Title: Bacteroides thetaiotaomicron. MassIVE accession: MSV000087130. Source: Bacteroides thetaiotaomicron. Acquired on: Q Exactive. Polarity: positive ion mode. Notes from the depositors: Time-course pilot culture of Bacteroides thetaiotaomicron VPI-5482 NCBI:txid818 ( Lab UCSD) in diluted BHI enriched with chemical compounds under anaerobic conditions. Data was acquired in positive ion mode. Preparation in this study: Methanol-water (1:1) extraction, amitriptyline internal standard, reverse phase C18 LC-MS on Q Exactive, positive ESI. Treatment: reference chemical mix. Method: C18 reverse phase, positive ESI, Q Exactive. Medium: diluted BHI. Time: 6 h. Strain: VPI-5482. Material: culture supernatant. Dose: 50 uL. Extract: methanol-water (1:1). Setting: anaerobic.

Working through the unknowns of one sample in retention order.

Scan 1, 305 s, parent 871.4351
#1 70.0655	100 [C4H8N+]
#2 72.0812	18 [C4H10N+]
#3 84.0806	6 [C5H10N+]
#4 86.0965	21 [C5H12N+]
#5 87.0556	6 [C3H7N2O+]
#6 120.0809	9 [C8H10N+]
#7 125.0712	17 [C6H9N2O+]
#8 127.0870	6 [C6H11N2O+]
#9 147.0771	5 [C5H11N2O3+]
#10 155.0825	11 [C7H11N2O2+]
#11 159.0924	11 [C10H11N2+]
#12 170.0595	5 [C11H8NO+]
#13 185.1651	13 [C10H21N2O+]
#14 213.1596	8 [C11H21N2O2+]
#15 229.1556	8 [C11H21N2O3+]
#16 256.1447	14 [C15H18N3O+]
#17 284.1393	8 [C16H18N3O2+]
#18 376.2289	5
Interpretation: Tentative composition C40H59N10O12+.

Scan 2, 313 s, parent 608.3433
#1 70.0655	100 [C4H8N+]
#2 72.0810	5 [C4H10N+]
#3 86.0966	7 [C5H12N+]
#4 89.0601	3
#5 116.0706	16 [C5H10NO2+]
#6 120.0812	3
#7 136.0757	9 [C8H10NO+]
#8 150.0919	3
#9 173.1281	7 [C8H17N2O2+]
#10 183.1494	41 [C10H19N2O+]
#11 195.1134	5 [C10H15N2O2+]
#12 211.1443	22 [C11H19N2O2+]
#13 255.1463	3
#14 283.1410	3
#15 320.1606	16 [C16H22N3O4+]
#16 326.2080	9
#17 380.1939	4 [C17H26N5O5+]
#18 433.2465	4
Interpretation: C28H46N7O8+; most likely C28H45N7O8 as [M+H]+. No structure assigned.

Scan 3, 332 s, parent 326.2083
#1 70.0655	100 [C4H8N+]
#2 72.0812	6 [C4H10N+]
#3 86.0968	8 [C5H12N+]
#4 96.0324	3
#5 97.9946	3
#6 98.0604	9 [C5H8NO+]
#7 122.0779	3
#8 126.0558	6 [C6H8NO2+]
#9 185.1645	4
#10 186.1446	3
#11 195.1127	5 [C10H15N2O2+ (C6H13NO2 lost)]
#12 201.0238	3
#13 229.1548	85 [C11H21N2O3+ (C5H7NO lost)]
#14 244.1298	6 [C10H18N3O4+ (C6H10 lost)]
#15 326.2076	51 [C16H28N3O4+ precursor]
Interpretation: [M+H]+ of C16H27N3O4; a weak lead is Pro-Pro-Ile, CCC(C)C(NC(=O)C1CCCN1C(=O)C1CCCN1)C(=O)O or something close to it.
Possible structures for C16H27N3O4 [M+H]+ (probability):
  Pro-Pro-Ile, CCC(C)C(NC(=O)C1CCCN1C(=O)C1CCCN1)C(=O)O: 10%
  Pro-Pro-Leu, CC(C)CC(NC(=O)C1CCCN1C(=O)C1CCCN1)C(=O)O: 8%
  none of these: 82%

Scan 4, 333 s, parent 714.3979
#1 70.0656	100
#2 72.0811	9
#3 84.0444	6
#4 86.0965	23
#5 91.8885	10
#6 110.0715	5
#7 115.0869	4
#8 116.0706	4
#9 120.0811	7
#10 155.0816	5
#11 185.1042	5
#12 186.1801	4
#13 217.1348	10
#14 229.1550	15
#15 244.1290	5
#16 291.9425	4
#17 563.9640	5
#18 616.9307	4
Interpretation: By mass alone: 155.0816 C7H11N2O2+, 120.0811 C8H10N+, 110.0715 C5H8N3+, 86.0965 C5H12N+, 84.0444 C4H6NO+, 72.0811 C4H10N+, 70.0656 C4H8N+.

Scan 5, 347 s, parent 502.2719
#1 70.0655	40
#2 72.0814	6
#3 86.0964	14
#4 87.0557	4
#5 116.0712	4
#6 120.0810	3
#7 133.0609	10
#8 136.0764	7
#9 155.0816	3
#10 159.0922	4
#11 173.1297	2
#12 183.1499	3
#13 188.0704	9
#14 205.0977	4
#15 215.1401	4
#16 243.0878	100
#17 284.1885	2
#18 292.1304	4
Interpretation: By mass alone: 136.0764 C8H10NO+, 86.0964 C5H12N+, 72.0814 C4H10N+, 70.0655 C4H8N+.

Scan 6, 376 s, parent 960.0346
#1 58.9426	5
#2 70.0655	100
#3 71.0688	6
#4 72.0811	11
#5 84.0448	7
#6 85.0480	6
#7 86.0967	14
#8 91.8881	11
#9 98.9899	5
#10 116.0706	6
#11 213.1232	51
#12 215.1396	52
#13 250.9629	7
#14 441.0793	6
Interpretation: By mass alone: 116.0706 C5H10NO2+, 86.0967 C5H12N+, 84.0448 C4H6NO+, 72.0811 C4H10N+, 70.0655 C4H8N+.

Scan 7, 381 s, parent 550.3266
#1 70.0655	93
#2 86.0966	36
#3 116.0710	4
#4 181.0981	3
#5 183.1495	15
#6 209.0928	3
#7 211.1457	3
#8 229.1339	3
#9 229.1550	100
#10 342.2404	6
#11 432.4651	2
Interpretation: By mass alone: 86.0966 C5H12N+, 70.0655 C4H8N+.

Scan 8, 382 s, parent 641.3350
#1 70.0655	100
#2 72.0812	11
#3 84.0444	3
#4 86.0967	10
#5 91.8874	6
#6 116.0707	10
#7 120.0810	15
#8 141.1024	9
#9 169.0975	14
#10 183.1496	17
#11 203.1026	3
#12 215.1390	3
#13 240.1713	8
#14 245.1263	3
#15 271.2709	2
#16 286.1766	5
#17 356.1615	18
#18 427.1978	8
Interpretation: By mass alone: 169.0975 C8H13N2O2+, 141.1024 C7H13N2O+, 120.0810 C8H10N+, 116.0707 C5H10NO2+, 86.0967 C5H12N+, 72.0812 C4H10N+, 70.0655 C4H8N+.

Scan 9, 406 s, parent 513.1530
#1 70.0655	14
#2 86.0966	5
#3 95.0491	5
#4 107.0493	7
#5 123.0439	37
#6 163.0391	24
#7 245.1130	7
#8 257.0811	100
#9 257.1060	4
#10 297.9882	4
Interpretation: The ion at 257.0811 would be the monomer if this is a proton-bound dimer. By mass alone: 123.0439 C7H7O2+, 107.0493 C7H7O+, 95.0491 C6H7O+, 86.0966 C5H12N+, 70.0655 C4H8N+.

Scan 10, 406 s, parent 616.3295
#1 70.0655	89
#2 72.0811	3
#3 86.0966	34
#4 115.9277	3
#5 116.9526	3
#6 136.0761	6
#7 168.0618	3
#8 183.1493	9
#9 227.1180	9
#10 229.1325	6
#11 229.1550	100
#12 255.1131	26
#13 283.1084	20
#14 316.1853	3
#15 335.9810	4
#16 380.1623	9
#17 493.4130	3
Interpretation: By mass alone: 136.0761 C8H10NO+, 86.0966 C5H12N+, 70.0655 C4H8N+.

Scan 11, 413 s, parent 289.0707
#1 111.0077	3 [C5H3O3+ (C10H10O3 lost)]
#2 123.0441	3
#3 135.0441	4 [C8H7O2+ (C7H6O4 lost)]
#4 145.0285	7 [C9H5O2+ (C6H8O4 lost)]
#5 153.0183	70 [C7H5O4+ (C8H8O2 lost)]
#6 163.0390	79 [C9H7O3+ (C6H6O3 lost)]
#7 171.0288	3
#8 179.0339	8 [C9H7O4+ (C6H6O2 lost)]
#9 187.0391	3
#10 271.0601	4 [C15H11O5+ (H2O lost)]
#11 289.0708	100 [C15H13O6+ precursor]
Interpretation: Likely Eriodictyol, O=C1CC(c2ccc(O)c(O)c2)Oc2cc(O)cc(O)c21 or a close isomer (C15H12O6, [M+H]+).
Possible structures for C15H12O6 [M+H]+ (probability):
  Eriodictyol, O=C1CC(c2ccc(O)c(O)c2)Oc2cc(O)cc(O)c21: 47%
  2',3,4,4',6'-pentahydroxychalcone, O=C(C=Cc1ccc(O)c(O)c1)c1c(O)cc(O)cc1O: 22%
  none of these: 31%

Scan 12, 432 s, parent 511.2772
#1 70.0655	100 [C4H8N+]
#2 91.8883	4
#3 116.0707	31 [C5H10NO2+]
#4 229.1550	2
#5 239.1397	2
#6 283.1294	27 [C13H19N2O5+]
Interpretation: C24H39N4O8+; most likely C24H38N4O8 as [M+H]+. No structure assigned. A better scan would help confirm this.

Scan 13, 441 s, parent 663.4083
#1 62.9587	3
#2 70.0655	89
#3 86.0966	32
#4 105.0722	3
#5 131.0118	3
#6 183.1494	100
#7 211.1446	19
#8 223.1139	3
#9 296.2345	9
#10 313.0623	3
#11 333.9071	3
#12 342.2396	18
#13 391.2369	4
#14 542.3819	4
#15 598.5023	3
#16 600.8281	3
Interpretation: By mass alone: 86.0966 C5H12N+, 70.0655 C4H8N+.

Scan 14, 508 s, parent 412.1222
#1 107.0493	5 [C7H7O+]
#2 119.0498	7 [C8H7O+]
#3 121.0656	3
#4 126.0014	10 [C5H4NOS+]
#5 146.0275	12 [C5H8NO2S+]
#6 146.0601	3
#7 147.0442	100 [C9H7O2+]
#8 148.0765	10 [C9H10NO+]
#9 172.0061	12 [C6H6NO3S+]
#10 188.0709	22 [C11H10NO2+]
#11 192.0655	4
#12 225.0916	5 [C15H13O2+ (C7H9NO3S lost)]
#13 237.1048	3
#14 250.0541	19 [C12H12NO3S+ (C10H10O2 lost)]
#15 266.0858	6 [C13H16NO3S+ (C9H6O2 lost)]
#16 267.1021	40 [C17H15O3+ (C5H7NO2S lost)]
#17 292.0643	73 [C14H14NO4S+ (C8H8O lost)]
#18 412.1208	30 [C22H22NO5S+ precursor]
Interpretation: C22H22NO5S+; most likely C22H21NO5S as [M+H]+. No structure assigned.

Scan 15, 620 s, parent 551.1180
#1 149.0236	79 [C8H5O3+ (*C(=O)c1ccc(C(=O)O)cc1)]
#2 193.0498	100 [C10H9O4+ (*CCOC(=O)c1ccc(C(=O)O)cc1)]
#3 204.0238	2
#4 329.7558	2
#5 341.0659	4
#6 385.0919	15 [C20H17O8+ (*CCOC(=O)c1ccc(C(=O)OCCOC(=O)c2ccc(C(=O)O)cc2)cc1)]
#7 445.9917	2
Interpretation: [M+H]+ of C28H22O12, probably O=C(O)c1ccc(C(=O)OCCOC(=O)c2ccc(C(=O)OCCOC(=O)c3ccc(C(=O)O)cc3)cc2)cc1. Likely class: Carboxylic acids and derivatives.
Possible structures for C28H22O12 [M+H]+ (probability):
  O=C(O)c1ccc(C(=O)OCCOC(=O)c2ccc(C(=O)OCCOC(=O)c3ccc(C(=O)O)cc3)cc2)cc1: 74%
  none of these: 26%

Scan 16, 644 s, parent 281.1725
#1 55.0547	5 [C4H7+]
#2 69.0703	11 [C5H9+]
#3 90.9046	6
#4 91.8880	5
#5 95.0860	6 [C7H11+ (C7H15NaO4 lost)]
#6 107.0854	10 [C8H11+ (C6H15NaO4 lost)]
#7 130.0783	6 [C10H10+•]
#8 133.0647	15 [C9H9O+ (C5H17NaO3 lost)]
#9 135.0801	8 [C9H11O+ (C5H15NaO3 lost)]
#10 281.1714	100 [C14H26NaO4+ precursor]
Interpretation: Tentative composition C14H26NaO4+. A better scan would help confirm this.

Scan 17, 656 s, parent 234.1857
#1 57.0704	61 [C4H9+ (C11H15NO lost)]
#2 89.9343	2
#3 122.0602	100 [C7H8NO+ (C8H16 lost)]
#4 137.0118	3
#5 150.9511	2
#6 192.9793	4
#7 193.0383	4
#8 234.1856	22 [C15H24NO+ precursor]
Interpretation: C15H24NO+; most likely C15H23NO as [M+H]+. No structure assigned.

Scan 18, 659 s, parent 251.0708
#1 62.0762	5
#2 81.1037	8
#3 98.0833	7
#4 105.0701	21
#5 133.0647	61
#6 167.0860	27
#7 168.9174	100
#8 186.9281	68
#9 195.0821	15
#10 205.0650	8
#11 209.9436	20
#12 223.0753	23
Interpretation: Tentative composition C16H11O3+. Much of the strong signal is not assigned to this ion.

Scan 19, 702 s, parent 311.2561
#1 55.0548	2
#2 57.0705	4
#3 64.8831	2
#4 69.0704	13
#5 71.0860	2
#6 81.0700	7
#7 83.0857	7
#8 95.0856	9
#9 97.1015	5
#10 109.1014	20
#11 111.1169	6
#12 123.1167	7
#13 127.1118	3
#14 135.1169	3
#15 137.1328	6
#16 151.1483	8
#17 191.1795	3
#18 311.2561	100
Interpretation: By mass alone: 123.1167 C9H15+, 111.1169 C8H15+, 109.1014 C8H13+, 97.1015 C7H13+, 95.0856 C7H11+, 83.0857 C6H11+, 81.0700 C6H9+, 71.0860 C5H11+, 69.0704 C5H9+, 57.0705 C4H9+, 55.0548 C4H7+.

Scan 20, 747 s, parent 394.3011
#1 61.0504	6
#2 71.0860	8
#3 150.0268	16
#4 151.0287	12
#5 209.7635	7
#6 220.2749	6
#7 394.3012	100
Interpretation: Tentative composition C22H42NaO4+. What was isolated is the M+1 isotope of that ion.

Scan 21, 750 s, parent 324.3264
#1 55.0548	17 [C4H7+]
#2 57.0704	32 [C4H9+]
#3 69.0703	42 [C5H9+]
#4 71.0860	24 [C5H11+]
#5 81.0699	38 [C6H9+]
#6 83.0857	56 [C6H11+]
#7 95.0856	39 [C7H11+]
#8 97.1013	51 [C7H13+]
#9 109.1014	22 [C8H13+]
#10 111.1169	27 [C8H15+]
#11 114.0917	21 [C6H12NO+]
#12 121.1016	26 [C9H13+]
#13 135.1167	27 [C10H15+ (C11H27NO lost)]
#14 149.1325	19 [C11H17+ (C10H25NO lost)]
#15 163.1485	15 [C12H19+ (C9H23NO lost)]
#16 289.2898	34 [C21H37+ (H2O + NH3 lost)]
#17 307.2996	29 [C21H39O+ (NH3 lost)]
#18 324.3263	100 [C21H42NO+ precursor]
Interpretation: Probably FA 21:1 amide, C21H41NO, as [M+H]+.

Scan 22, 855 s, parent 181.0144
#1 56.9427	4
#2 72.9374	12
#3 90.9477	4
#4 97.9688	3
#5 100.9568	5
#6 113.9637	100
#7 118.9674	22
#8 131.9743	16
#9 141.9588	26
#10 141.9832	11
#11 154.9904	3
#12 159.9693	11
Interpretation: Likely inorganic or metal-containing ion.

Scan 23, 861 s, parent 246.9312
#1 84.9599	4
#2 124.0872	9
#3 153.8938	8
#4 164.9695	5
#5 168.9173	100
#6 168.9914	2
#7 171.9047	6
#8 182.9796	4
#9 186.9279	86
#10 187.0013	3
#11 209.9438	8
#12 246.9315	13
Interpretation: Likely inorganic or metal-containing ion.
